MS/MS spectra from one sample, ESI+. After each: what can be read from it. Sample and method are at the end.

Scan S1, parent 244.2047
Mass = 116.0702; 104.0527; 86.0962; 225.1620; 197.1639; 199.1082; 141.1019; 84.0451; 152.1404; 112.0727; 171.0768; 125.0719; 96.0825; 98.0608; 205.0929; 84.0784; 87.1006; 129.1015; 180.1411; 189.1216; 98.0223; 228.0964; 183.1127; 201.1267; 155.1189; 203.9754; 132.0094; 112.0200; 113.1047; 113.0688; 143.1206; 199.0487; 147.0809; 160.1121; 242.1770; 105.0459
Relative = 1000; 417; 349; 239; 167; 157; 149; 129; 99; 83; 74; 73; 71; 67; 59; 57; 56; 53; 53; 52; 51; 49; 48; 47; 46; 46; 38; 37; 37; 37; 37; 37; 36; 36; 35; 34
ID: Fragments with one fitting formula: 98.0608 C5H8NO+, 86.0962 C5H12N+, 84.0451 C4H6NO+. Commonly read as 86.0962 (leucine or isoleucine immonium), though other structures fit. No formula scored well. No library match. Elutes at 1.6 min.

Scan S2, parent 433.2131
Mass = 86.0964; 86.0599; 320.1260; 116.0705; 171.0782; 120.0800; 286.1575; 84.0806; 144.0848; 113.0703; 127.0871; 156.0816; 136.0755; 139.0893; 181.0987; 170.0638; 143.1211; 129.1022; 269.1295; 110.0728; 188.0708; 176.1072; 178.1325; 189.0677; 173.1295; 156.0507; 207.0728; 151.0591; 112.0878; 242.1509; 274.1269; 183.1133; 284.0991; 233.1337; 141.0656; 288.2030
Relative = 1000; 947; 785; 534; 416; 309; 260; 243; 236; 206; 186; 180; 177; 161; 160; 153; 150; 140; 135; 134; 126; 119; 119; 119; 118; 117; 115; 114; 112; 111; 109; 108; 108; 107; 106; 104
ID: Tentative composition C26H29N2O4+. Possibly formed in the source. Elutes at 2.4 min.
Peak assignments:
- m/z 320.1260 C20H18NO3+ loss of C6H11NO
- m/z 286.1575 C21H20N+ loss of C5H9NO4
- m/z 269.1295 C16H17N2O2+ loss of C10H12O2
- m/z 233.1337 C18H17+
- m/z 188.0708 C11H10NO2+
- m/z 183.1133 C9H15N2O2+
- m/z 176.1072 C11H14NO+
- m/z 173.1295 C8H17N2O2+
- m/z 156.0816 C11H10N+
- m/z 141.0656 C6H9N2O2+
- m/z 136.0755 C8H10NO+
- m/z 129.1022 C6H13N2O+
- m/z 127.0871 C6H11N2O+
- m/z 120.0800 C8H10N+
- m/z 116.0705 C5H10NO2+
- m/z 113.0703 C5H9N2O+
- m/z 86.0964 C5H12N+
- m/z 86.0599 C4H8NO+
- m/z 84.0806 C5H10N+

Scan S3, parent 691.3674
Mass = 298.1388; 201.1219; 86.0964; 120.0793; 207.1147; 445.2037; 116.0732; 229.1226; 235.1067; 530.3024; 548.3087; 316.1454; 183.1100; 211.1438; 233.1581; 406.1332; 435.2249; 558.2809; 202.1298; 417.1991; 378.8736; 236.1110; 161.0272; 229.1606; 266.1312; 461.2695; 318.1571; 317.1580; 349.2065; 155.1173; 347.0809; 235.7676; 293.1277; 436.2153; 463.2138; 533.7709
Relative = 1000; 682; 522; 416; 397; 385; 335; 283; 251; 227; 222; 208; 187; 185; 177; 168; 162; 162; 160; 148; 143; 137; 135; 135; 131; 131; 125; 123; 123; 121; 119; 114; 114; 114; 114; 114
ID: Tentative composition C33H51N6O10+. Elutes at 3.2 min.
Peak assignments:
- m/z 558.2809 C29H40N3O8+ loss of C4H11N3O2
- m/z 530.3024 C32H40N3O4+ loss of CH11N3O6
- m/z 463.2138 C17H31N6O9+
- m/z 436.2153 C19H34NO10+
- m/z 349.2065 C14H29N4O6+
- m/z 298.1388 C13H20N3O5+
- m/z 293.1277 C18H17N2O2+
- m/z 235.1067 C12H15N2O3+
- m/z 229.1226 C15H17O2+
- m/z 211.1438 C11H19N2O2+
- m/z 202.1298 C7H16N5O2+
- m/z 183.1100 C7H13N5O+•
- m/z 155.1173 C8H15N2O+
- m/z 86.0964 C5H12N+
Candidates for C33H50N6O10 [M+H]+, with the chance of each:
- 11% CCC(C)C(NC(=O)C(CC(=O)O)NC(=O)C(N)CC(C)C)C(=O)NC(CO)C(=O)NC(Cc1ccccc1)C(=O)N1CCCC1C(=O)O (in silico)
- 89% other

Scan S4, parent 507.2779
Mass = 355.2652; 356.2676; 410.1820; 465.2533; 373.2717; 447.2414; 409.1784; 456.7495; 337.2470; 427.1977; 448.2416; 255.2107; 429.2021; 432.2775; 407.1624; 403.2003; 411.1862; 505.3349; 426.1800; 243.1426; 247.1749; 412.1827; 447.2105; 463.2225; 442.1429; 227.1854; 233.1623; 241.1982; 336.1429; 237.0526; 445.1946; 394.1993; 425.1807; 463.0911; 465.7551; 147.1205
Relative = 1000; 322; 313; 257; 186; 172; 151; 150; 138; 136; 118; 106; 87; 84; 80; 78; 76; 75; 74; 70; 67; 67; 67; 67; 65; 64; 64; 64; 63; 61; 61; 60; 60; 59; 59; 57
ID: No formula scored well. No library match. Elutes at 4.9 min.

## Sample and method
Source given for the study: multiple bacteria species
Instrument: maXis
Extract: methanol
Medium: fecal culture medium with bile salts
Time: 72 h anaerobic incubation
Method: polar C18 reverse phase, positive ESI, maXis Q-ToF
Strain: Bacteroides sp. D20
Material: bacterial culture
Title: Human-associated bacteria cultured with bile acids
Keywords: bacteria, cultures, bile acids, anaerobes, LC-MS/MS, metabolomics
